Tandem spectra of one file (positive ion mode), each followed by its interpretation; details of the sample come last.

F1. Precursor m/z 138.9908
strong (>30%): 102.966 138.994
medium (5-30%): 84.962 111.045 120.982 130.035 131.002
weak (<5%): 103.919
Reads as calcium adduct ion (CaCH7O5+). A better scan would help confirm this. Estimated probability 0.81. Elutes at 349 s.

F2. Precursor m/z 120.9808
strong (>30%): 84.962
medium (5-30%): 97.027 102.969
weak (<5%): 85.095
Reads as inorganic or metal-containing ion. A better scan would help confirm this. Estimated probability 0.72. Elutes at 389 s.

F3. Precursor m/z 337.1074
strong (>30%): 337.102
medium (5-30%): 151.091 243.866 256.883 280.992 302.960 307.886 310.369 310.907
Best ion formula, uncertain: C18H18NaO5+. This ion alone may not settle the call. Elutes at 332 s.

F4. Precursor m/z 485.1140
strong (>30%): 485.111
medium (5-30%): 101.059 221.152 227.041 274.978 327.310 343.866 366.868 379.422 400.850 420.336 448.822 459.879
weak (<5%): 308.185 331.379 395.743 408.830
Best ion formula, uncertain: C23H21F3N2NaO3S+. This ion alone may not settle the call. Elutes at 420 s.

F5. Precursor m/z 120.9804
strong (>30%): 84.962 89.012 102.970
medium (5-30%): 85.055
Reads as calcium adduct ion (CaCH5O4+). A better scan would help confirm this. Estimated probability 0.80. Elutes at 353 s.

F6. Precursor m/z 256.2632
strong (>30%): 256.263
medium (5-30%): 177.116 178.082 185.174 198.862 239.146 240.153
Best ion formula, uncertain: C16H34NO+. A better scan would help confirm this. Elutes at 426 s.

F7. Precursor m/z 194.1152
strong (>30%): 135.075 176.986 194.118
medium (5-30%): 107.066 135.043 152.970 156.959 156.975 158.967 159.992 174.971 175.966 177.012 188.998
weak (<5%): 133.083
Reads as inorganic or metal-containing ion. A better scan would help confirm this. Estimated probability 0.75. Elutes at 348 s.

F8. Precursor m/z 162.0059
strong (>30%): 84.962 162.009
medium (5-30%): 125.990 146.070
Reads as inorganic or metal-containing ion. A better scan would help confirm this. Estimated probability 0.71. Elutes at 330 s.

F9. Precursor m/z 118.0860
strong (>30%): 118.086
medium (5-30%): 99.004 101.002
Best ion formula, uncertain: C5H12NO2+. A better scan would help confirm this. Elutes at 348 s.

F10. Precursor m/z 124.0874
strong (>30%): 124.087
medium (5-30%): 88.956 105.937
Best ion formula, uncertain: C6H10N3+. A better scan would help confirm this. Elutes at 397 s.

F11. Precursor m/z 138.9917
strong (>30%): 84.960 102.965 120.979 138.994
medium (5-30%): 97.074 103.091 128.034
Reads as inorganic or metal-containing ion. Estimated probability 0.80. Elutes at 381 s.

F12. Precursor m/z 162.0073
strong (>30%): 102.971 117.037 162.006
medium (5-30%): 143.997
Reads as inorganic or metal-containing ion. A better scan would help confirm this. Estimated probability 0.74. Elutes at 384 s.

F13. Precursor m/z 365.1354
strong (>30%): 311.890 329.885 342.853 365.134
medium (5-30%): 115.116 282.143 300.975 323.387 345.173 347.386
Best ion formula, uncertain: C20H22NaO5+. This ion alone may not settle the call. Some main peaks are unassigned, so the spectrum may be mixed. Elutes at 365 s.

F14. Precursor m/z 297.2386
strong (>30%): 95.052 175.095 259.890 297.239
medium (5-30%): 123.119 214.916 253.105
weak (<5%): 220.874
Composition C16H34NaO3+; not identified further. This ion alone may not settle the call. Some main peaks are unassigned, so the spectrum may be mixed. Elutes at 402 s.

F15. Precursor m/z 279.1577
strong (>30%): 149.023 [C8H5O3+ (loss of C8H18O)]
medium (5-30%): 149.049 149.072 150.026 167.036 205.088 [C12H13O3+ (loss of C4H10O)] 213.876 221.923 229.007 239.932 240.940 242.914 251.914 260.914 261.016 261.090 266.956 270.933
C16H23O4+; most likely C16H22O4 as [M+H]+. No structure assigned. Class: Benzene and substituted derivatives. Estimated probability 0.88. Elutes at 374 s.
Possible structures for C16H22O4 [M+H]+ (probability): Dibutyl phthalate, CCCCOC(=O)c1ccccc1C(=O)OCCCC 0.10; Diisobutyl phthalate, CC(C)COC(=O)c1ccccc1C(=O)OCC(C)C 0.03; Dibutyl terephthalate, CCCCOC(=O)c1ccc(C(=O)OCCCC)cc1 0.03; not listed 0.84

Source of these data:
MS platform: maXis
Study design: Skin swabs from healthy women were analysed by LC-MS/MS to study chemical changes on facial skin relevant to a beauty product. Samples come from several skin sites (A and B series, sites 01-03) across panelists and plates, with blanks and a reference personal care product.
Sample metadata: method: C18 reverse phase, ESI positive, maXis; run type: pooled QC
Title: Shiseido skin samples
Tags: skin, beauty products
